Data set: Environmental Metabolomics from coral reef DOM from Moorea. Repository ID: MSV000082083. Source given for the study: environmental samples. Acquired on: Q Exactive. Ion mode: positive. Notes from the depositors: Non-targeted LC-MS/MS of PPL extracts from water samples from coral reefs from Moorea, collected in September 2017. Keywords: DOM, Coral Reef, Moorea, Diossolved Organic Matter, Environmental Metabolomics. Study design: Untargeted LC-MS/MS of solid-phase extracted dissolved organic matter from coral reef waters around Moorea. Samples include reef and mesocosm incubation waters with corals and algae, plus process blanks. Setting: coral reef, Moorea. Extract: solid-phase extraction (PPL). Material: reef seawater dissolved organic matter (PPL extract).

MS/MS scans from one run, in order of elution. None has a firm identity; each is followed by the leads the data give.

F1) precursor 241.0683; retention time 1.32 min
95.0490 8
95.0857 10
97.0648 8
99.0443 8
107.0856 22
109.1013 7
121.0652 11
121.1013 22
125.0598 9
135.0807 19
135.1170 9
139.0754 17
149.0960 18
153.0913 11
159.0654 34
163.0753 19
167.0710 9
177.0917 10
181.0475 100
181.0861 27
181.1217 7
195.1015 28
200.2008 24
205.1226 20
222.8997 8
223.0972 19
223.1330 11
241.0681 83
Likely triacetin, CC(=O)OCC(COC(C)=O)OC(C)=O or a close isomer (C9H14O6, [M+Na]+). (p = 0.82).
Fragment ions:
241.0681 = C9H14NaO6+ (precursor)
181.0475 = C7H10NaO4+
167.0710 = C9H11O3+
159.0654 = C7H11O4+
139.0754 = C8H11O2+
125.0598 = C7H9O2+
121.0652 = C8H9O+
99.0443 = C5H7O2+
97.0648 = C6H9O+
95.0857 = C7H11+
95.0490 = C6H7O+
Candidates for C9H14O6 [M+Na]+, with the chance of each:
triacetin, CC(=O)OCC(COC(C)=O)OC(C)=O, p=0.34
none of these, p=0.66

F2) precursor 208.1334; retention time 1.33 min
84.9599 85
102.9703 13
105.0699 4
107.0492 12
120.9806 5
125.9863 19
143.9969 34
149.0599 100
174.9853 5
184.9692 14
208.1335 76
Tentative composition C12H18NO2+.

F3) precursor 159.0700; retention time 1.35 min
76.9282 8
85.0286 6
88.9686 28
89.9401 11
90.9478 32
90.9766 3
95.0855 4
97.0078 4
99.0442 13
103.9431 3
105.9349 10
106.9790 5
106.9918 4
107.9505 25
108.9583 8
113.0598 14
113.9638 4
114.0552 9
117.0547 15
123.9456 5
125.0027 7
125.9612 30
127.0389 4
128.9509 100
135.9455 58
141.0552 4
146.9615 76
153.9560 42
Likely inorganic or metal-containing ion. A better scan would help confirm this. (p = 0.78)

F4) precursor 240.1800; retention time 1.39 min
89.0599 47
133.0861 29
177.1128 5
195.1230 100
Likely 3,6,9,12-Tetraoxatetradecan-1-ol, CCOCCOCCOCCOCCO (C10H22O5, [M+NH4]+). Class: Organooxygen compounds. (p = 0.73).
Fragment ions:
195.1230 = C8H19O5+
177.1128 = C8H17O4+
89.0599 = C4H9O2+
Candidates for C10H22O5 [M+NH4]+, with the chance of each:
3,6,9,12-Tetraoxatetradecan-1-ol, CCOCCOCCOCCOCCO, p=0.73
none of these, p=0.27

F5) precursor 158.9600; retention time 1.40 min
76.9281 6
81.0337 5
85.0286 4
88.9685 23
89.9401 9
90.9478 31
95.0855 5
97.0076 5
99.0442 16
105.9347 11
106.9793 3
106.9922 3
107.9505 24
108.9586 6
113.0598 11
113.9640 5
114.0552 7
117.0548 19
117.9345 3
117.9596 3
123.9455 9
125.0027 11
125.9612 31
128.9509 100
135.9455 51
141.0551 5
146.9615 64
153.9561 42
Likely inorganic or metal-containing ion. (p = 0.80)

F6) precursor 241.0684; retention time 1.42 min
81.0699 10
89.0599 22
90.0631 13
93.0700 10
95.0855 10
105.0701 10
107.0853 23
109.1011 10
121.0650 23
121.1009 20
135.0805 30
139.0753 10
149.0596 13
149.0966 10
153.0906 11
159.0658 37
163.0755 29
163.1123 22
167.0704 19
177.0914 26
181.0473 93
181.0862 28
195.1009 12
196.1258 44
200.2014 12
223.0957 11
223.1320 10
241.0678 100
Tentatively triacetin, CC(=O)OCC(COC(C)=O)OC(C)=O or a related isomer (C9H14O6, [M+Na]+). A better scan would help confirm this. (p = 0.58).
Fragment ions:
241.0678 = C9H14NaO6+ (precursor)
181.0473 = C7H10NaO4+
167.0704 = C9H11O3+
159.0658 = C7H11O4+
149.0596 = C9H9O2+
139.0753 = C8H11O2+
121.0650 = C8H9O+
105.0701 = C8H9+
95.0855 = C7H11+
93.0700 = C7H9+
89.0599 = C4H9O2+
81.0699 = C6H9+

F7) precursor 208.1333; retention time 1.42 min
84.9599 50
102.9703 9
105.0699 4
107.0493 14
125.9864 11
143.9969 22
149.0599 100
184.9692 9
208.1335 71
The ion is C12H18NO2+. A better scan would help confirm this. (p = 0.96).
Fragment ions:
208.1335 = C12H18NO2+ (precursor)
149.0599 = C9H9O2+
107.0493 = C7H7O+

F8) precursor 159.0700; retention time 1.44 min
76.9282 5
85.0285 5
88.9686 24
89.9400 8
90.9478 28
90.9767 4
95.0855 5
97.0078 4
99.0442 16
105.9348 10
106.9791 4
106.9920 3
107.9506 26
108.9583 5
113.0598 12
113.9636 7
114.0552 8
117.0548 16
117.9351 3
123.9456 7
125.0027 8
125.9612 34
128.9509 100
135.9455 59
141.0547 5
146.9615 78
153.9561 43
Likely inorganic or metal-containing ion. A better scan would help confirm this. (p = 0.78)

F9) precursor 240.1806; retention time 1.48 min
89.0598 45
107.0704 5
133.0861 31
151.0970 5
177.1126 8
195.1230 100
Likely 3,6,9,12-Tetraoxatetradecan-1-ol, CCOCCOCCOCCOCCO (C10H22O5, [M+NH4]+). Class: Organooxygen compounds. (p = 0.73).
Fragment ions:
195.1230 = C8H19O5+
177.1126 = C8H17O4+
151.0970 = C6H15O4+
107.0704 = C4H11O3+
89.0598 = C4H9O2+
Candidates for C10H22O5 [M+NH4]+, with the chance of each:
3,6,9,12-Tetraoxatetradecan-1-ol, CCOCCOCCOCCOCCO, p=0.73
none of these, p=0.27

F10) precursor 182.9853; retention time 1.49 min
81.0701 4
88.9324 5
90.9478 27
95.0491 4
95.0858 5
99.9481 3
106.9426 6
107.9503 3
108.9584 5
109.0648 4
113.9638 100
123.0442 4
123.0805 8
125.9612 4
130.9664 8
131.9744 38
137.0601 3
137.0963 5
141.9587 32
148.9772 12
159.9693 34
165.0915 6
Likely inorganic or metal-containing ion. A better scan would help confirm this. (p = 0.78)

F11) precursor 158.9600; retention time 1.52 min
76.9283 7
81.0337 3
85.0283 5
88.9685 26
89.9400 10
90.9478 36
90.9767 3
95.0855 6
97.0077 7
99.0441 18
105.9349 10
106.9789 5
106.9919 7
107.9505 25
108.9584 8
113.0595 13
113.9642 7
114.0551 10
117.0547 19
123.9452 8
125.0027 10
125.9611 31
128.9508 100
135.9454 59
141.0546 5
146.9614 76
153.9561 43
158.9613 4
Likely inorganic or metal-containing ion. (p = 0.80)

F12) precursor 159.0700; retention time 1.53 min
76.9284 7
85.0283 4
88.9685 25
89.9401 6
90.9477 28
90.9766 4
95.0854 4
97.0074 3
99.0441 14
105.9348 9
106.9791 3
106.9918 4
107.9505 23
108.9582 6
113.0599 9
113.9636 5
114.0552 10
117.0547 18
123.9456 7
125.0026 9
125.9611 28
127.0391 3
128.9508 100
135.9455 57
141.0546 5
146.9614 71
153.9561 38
Likely inorganic or metal-containing ion. A better scan would help confirm this. (p = 0.78)

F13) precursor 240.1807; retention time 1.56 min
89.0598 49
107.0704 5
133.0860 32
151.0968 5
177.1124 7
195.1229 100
Likely 3,6,9,12-Tetraoxatetradecan-1-ol, CCOCCOCCOCCOCCO (C10H22O5, [M+NH4]+). Class: Organooxygen compounds. (p = 0.73).
Fragment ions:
195.1229 = C8H19O5+
177.1124 = C8H17O4+
151.0968 = C6H15O4+
107.0704 = C4H11O3+
89.0598 = C4H9O2+
Candidates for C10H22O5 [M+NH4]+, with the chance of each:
3,6,9,12-Tetraoxatetradecan-1-ol, CCOCCOCCOCCOCCO, p=0.73
none of these, p=0.27

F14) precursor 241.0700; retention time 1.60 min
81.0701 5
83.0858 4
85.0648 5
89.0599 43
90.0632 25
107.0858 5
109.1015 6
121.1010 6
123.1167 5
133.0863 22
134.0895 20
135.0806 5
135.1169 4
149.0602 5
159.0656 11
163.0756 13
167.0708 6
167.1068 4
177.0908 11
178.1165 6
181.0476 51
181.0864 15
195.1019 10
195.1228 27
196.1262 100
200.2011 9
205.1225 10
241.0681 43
Tentative composition C11H13O6+. This spectrum alone may not be enough to confirm it. Much of the strong signal is not assigned to this ion.

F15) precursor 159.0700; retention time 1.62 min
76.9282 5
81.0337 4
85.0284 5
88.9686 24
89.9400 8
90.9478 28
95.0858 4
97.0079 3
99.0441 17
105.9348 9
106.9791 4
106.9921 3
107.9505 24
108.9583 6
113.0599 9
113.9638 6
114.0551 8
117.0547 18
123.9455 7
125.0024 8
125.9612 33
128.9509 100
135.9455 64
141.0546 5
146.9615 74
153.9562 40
Likely inorganic or metal-containing ion. A better scan would help confirm this. (p = 0.78)

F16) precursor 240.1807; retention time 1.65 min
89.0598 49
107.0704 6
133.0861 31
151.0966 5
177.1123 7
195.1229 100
Likely 3,6,9,12-Tetraoxatetradecan-1-ol, CCOCCOCCOCCOCCO (C10H22O5, [M+NH4]+). Class: Organooxygen compounds. (p = 0.73).
Fragment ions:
195.1229 = C8H19O5+
177.1123 = C8H17O4+
151.0966 = C6H15O4+
107.0704 = C4H11O3+
89.0598 = C4H9O2+
Candidates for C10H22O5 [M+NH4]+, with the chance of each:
3,6,9,12-Tetraoxatetradecan-1-ol, CCOCCOCCOCCOCCO, p=0.73
none of these, p=0.27

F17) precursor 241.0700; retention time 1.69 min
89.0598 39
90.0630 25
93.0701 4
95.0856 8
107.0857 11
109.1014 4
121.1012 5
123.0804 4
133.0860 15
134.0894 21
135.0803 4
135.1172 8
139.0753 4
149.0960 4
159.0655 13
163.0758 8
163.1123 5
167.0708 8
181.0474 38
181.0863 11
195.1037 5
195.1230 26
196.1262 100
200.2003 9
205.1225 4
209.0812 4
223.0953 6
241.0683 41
Tentative composition C11H13O6+. This spectrum alone may not be enough to confirm it. Much of the strong signal is not assigned to this ion.

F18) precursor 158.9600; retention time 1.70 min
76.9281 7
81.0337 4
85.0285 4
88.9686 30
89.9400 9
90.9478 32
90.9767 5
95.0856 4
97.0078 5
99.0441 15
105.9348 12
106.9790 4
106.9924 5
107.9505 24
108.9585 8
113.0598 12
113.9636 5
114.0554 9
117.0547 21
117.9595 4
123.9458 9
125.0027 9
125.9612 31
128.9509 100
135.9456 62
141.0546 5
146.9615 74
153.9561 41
Likely inorganic or metal-containing ion. (p = 0.80)

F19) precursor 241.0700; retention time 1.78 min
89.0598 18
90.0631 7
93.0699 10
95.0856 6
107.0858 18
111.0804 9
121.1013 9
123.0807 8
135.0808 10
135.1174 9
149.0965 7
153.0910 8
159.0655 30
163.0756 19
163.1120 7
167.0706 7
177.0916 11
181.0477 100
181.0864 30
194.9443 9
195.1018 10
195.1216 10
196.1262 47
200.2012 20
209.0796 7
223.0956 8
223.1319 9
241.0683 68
Ion C9H14NaO6+, likely [M+Na]+ of C9H14O6; structure open. (p = 0.82).
Fragment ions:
241.0683 = C9H14NaO6+ (precursor)
181.0477 = C7H10NaO4+
167.0706 = C9H11O3+
159.0655 = C7H11O4+
123.0807 = C8H11O+
111.0804 = C7H11O+
95.0856 = C7H11+
93.0699 = C7H9+
89.0598 = C4H9O2+
